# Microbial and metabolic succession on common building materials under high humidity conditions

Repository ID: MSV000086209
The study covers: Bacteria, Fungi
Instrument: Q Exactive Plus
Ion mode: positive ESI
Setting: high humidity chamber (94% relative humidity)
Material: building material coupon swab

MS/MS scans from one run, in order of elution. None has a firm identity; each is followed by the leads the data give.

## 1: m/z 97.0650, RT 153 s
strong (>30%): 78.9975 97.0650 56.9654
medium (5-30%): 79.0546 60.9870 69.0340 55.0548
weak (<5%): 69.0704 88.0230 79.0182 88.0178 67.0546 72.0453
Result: Best ion formula, uncertain: C6H9O+. This scan alone may not settle the call.

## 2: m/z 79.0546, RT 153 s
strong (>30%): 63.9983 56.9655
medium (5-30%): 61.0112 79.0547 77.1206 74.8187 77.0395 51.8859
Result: Composition C6H7+; not identified further. May be an in-source fragment.

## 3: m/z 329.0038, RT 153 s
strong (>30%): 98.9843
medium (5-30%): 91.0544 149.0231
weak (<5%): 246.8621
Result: Candidate ion formulas, none certain: C12H10O9P+ (score 0.39, explains 72%).
